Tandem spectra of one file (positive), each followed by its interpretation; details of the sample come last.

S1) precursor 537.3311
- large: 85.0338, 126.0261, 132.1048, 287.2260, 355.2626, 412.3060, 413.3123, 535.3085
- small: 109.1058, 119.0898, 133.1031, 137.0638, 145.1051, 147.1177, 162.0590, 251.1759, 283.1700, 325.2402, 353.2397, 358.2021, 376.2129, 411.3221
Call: Unknown. RT = 291 s

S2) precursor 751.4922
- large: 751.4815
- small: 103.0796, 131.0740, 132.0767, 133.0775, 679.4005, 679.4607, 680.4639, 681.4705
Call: Ion formula probably C36H72NaO14+. Another ion of the same compound would help confirm this. RT = 384 s

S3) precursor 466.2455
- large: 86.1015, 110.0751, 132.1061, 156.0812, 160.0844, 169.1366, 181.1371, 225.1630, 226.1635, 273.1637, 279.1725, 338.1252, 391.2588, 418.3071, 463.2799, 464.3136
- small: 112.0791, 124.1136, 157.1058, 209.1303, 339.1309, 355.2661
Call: No annotation. RT = 294 s

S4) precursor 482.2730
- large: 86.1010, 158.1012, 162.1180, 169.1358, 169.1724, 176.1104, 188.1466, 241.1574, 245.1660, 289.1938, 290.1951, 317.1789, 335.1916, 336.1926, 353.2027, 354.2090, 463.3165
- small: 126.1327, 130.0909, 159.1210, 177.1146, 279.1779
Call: Not annotated. RT = 321 s

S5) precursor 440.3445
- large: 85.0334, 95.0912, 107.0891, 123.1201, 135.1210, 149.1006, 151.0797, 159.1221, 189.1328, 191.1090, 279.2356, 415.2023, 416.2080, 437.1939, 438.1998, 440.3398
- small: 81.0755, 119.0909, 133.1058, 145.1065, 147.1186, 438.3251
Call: Not annotated. RT = 357 s

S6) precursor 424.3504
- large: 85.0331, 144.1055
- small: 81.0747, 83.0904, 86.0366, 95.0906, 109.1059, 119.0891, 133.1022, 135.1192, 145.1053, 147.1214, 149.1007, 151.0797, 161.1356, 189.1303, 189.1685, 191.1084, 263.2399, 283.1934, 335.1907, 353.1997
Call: No annotation. RT = 402 s

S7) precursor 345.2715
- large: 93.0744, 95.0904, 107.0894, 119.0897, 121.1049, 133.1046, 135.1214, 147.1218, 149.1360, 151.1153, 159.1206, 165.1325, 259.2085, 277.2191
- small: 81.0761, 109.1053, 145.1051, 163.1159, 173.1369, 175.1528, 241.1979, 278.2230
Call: No confident match or formula. RT = 375 s

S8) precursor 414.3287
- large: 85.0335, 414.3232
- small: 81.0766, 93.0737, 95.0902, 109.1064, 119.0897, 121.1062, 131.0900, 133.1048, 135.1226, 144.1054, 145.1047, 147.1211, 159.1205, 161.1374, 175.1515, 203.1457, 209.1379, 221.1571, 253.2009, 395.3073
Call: Unknown. RT = 314 s

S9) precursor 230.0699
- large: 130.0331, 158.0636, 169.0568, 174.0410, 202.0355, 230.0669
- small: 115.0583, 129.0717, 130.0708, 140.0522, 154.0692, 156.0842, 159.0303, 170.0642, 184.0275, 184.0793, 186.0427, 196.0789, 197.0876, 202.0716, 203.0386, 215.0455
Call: Tentative formulas, best first: C10H16NOS2+ (92% of fragment height). RT = 340 s

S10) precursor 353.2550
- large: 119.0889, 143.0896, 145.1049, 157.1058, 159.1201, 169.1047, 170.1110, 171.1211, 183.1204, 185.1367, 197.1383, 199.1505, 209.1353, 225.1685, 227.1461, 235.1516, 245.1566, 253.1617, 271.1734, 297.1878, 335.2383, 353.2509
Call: Tentative formulas, best first: C21H37O2S+ (92% of fragment height). RT = 308 s

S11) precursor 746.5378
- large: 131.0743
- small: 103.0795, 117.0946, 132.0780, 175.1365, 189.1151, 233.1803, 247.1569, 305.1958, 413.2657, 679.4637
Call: Ion formula probably C36H76NO14+. (p = 0.83). RT = 384 s.
Annotated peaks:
- 247.1569 = C12H23O5+
- 679.4637 = C35H67O12+ (loss of CH9NO2)

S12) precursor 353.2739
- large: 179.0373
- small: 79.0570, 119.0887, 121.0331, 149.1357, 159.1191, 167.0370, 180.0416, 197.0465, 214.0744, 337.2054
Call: Ion formula probably C21H37O4+. A better scan would help confirm this. RT = 386 s

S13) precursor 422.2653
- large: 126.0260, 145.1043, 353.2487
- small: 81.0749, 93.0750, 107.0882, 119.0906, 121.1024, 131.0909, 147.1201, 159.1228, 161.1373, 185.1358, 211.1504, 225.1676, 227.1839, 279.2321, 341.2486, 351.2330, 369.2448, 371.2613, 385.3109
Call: No confident match or formula. RT = 287 s

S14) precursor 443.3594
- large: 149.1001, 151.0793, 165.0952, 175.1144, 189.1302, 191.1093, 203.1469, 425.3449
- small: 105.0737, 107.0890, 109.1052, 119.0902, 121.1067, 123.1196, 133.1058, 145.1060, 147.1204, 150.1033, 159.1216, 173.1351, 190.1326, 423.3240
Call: Tentative formulas, best first: C26H51O3S+ (74% of fragment height). RT = 404 s

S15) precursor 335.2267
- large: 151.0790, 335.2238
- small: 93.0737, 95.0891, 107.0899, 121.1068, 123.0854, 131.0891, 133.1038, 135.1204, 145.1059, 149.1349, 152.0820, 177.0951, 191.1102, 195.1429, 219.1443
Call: Tentative formulas, best first: C17H35O4S+ (48% of fragment height). RT = 363 s

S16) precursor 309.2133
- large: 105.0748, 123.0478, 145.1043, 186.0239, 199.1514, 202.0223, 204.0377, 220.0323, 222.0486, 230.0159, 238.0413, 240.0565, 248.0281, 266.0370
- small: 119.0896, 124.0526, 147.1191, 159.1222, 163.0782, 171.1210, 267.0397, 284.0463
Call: Unknown. RT = 379 s

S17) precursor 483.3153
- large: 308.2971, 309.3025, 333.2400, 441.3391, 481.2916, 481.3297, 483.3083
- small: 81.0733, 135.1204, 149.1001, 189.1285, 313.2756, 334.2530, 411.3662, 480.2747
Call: Ion formula probably C28H44NaO5+. Another ion of the same compound would help confirm this. RT = 401 s

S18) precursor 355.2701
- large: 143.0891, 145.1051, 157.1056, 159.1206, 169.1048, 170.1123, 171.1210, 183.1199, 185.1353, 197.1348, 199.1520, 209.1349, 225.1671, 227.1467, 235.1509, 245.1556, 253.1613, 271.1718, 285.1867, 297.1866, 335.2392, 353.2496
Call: Tentative formulas, best first: C21H39O2S+ (66% of fragment height). RT = 306 s

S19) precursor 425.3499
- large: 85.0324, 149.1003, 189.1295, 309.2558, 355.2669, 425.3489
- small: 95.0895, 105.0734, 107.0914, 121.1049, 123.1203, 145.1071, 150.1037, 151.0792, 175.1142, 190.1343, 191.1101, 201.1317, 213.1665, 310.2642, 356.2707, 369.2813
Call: No confident match or formula. RT = 405 s

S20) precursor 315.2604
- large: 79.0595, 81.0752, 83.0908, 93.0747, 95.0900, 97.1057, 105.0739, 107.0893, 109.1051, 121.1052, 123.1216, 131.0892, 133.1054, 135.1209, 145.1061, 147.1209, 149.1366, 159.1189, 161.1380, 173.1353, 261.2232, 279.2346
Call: Not annotated. RT = 348 s

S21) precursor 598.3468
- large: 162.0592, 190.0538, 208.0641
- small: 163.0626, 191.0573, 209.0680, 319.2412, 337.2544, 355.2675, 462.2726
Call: Tentative formulas, best first: C31H52NO8S+ (98% of fragment height). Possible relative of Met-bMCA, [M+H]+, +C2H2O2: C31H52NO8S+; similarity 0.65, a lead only. RT = 346 s

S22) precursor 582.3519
- large: 146.0641, 174.0588, 192.0692, 355.2660, 356.2694
- small: 147.0669, 175.0613, 193.0728, 245.1564, 337.2547
Call: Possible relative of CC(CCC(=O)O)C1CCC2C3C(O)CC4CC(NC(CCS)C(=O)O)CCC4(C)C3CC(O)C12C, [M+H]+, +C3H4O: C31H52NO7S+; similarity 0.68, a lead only. RT = 377 s

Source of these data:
Species: Mus musculus
Instrument: impact
Run details: treatment: Trypanosoma cruzi infection (CL+Luc); infection phase: post; material: feces; extract: 50% methanol; time: day 17 post-infection; health: Chagas disease (infected); method: LC-MS C18 positive ESI, maXis Impact; latitude and longitude as deposited: 32.84 N, 117.26 W
Tags: Chagas, fecal, Trypanosoma cruzi
